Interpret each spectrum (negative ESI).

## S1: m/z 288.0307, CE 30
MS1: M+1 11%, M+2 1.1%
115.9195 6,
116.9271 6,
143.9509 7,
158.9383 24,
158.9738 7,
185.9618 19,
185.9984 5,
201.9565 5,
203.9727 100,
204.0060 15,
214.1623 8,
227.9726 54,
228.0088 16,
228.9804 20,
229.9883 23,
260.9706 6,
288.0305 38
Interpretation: Likely inorganic or metal-containing ion. Estimated probability 0.80. Observed at 753 s.

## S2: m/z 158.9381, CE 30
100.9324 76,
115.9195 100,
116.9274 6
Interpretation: Likely inorganic or metal-containing ion. Estimated probability 0.80. The spectrum may be mixed. Observed at 754 s.

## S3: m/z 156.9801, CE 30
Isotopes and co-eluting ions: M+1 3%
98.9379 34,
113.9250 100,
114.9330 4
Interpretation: Likely inorganic or metal-containing ion. Estimated probability 0.80. Observed at 754 s.

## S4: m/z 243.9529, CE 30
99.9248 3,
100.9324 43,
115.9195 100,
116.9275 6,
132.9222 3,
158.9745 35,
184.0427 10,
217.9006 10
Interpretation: Likely inorganic or metal-containing ion. Estimated probability 0.80. Observed at 754 s.

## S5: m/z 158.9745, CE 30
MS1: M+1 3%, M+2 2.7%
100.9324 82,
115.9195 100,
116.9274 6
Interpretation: Likely inorganic or metal-containing ion. Estimated probability 0.80. Observed at 755 s.

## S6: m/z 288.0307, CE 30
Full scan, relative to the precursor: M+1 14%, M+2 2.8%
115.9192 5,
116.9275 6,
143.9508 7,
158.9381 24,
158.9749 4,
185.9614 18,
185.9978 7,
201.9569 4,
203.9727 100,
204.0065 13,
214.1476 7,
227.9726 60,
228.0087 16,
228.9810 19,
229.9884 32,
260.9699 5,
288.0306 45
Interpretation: Likely inorganic or metal-containing ion. Estimated probability 0.80. Observed at 756 s.

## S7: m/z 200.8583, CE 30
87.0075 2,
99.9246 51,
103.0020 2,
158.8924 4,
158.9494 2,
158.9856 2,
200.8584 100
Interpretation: Likely inorganic or metal-containing ion. Estimated probability 0.80. Observed at 756 s.

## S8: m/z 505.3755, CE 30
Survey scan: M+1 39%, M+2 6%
80.9651 3,
88.8910 3,
223.0838 3,
265.2902 3,
331.2657 7,
374.9607 3,
429.9424 4,
445.3542 100 "C25H49O6- loss of C2H4O2",
452.0494 4,
478.4699 4
Interpretation: Tentative composition C27H53O8-. A better scan would help confirm this. Estimated probability 0.89. Observed at 756 s.

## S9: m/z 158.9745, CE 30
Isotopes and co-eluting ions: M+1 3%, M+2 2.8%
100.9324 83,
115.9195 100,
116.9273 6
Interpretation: Likely inorganic or metal-containing ion. Estimated probability 0.80. Observed at 757 s.

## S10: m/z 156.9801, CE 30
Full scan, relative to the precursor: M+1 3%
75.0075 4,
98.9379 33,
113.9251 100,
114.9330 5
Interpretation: Likely inorganic or metal-containing ion. Estimated probability 0.80. Observed at 757 s.

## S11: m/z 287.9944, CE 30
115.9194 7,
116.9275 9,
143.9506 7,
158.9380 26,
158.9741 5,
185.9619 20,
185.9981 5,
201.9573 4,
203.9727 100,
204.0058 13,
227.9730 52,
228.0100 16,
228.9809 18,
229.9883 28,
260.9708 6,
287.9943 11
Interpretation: Likely inorganic or metal-containing ion. Estimated probability 0.80. The spectrum may be mixed. Observed at 758 s.

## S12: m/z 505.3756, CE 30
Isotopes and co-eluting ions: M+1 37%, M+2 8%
304.2679 5,
331.2689 15,
445.3540 100 "C25H49O6- loss of C2H4O2",
476.6751 4
Interpretation: Tentative composition C27H53O8-. Estimated probability 0.90. Observed at 759 s.

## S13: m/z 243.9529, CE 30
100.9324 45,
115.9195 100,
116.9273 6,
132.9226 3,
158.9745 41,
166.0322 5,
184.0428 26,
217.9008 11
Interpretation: Likely inorganic or metal-containing ion. Estimated probability 0.80. The spectrum may be mixed. Observed at 760 s.

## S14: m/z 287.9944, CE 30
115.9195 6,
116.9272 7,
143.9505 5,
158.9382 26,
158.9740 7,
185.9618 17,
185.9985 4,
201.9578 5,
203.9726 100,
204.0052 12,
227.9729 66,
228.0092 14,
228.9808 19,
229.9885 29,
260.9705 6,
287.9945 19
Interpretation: Likely inorganic or metal-containing ion. Estimated probability 0.80. The spectrum may be mixed. Observed at 760 s.

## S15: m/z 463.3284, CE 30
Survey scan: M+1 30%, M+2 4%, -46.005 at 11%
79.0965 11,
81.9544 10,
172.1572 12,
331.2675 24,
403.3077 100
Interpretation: Ion formula C24H47O8-; adduct and structure open. Observed at 760 s.

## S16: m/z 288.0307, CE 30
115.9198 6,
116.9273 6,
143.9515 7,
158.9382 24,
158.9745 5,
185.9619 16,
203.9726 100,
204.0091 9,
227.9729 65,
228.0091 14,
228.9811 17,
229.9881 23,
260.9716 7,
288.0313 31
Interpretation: Likely inorganic or metal-containing ion. Estimated probability 0.80. The spectrum may be mixed. Observed at 761 s.

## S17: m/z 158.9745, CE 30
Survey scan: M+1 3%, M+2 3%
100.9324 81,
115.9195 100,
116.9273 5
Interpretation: Likely inorganic or metal-containing ion. Estimated probability 0.80. Observed at 762 s.

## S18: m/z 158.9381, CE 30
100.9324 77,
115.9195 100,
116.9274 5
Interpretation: Likely inorganic or metal-containing ion. Estimated probability 0.80. The spectrum may be mixed. Observed at 762 s.

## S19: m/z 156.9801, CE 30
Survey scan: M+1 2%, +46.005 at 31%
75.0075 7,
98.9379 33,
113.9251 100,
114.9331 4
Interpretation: Likely inorganic or metal-containing ion. Estimated probability 0.80. Observed at 764 s.

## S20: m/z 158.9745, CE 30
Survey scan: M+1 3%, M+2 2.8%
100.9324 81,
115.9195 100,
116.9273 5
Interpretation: Likely inorganic or metal-containing ion. Estimated probability 0.80. Observed at 764 s.

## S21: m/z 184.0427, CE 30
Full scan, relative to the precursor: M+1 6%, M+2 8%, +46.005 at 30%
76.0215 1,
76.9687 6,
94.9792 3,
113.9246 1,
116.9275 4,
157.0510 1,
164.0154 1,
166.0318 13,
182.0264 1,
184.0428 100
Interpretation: Losses from the precursor: H2O to 166.0318. Formula: undetermined. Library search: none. Observed at 765 s.

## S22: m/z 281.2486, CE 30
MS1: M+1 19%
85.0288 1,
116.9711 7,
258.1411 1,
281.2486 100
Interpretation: Tentative composition C18H33O2-. Observed at 765 s.

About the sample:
Organism or sample type: Homo sapiens
Acquired on: Thermo Q Exactive HF hybrid Orbitrap
Sample: mass range: lowmz; time: 6 days; method: reversed phase C18, negative mode; material: iPSC-derived cardiomyocytes; genotype: HADHA mutant; treatment: fatty acid supplementation
Project: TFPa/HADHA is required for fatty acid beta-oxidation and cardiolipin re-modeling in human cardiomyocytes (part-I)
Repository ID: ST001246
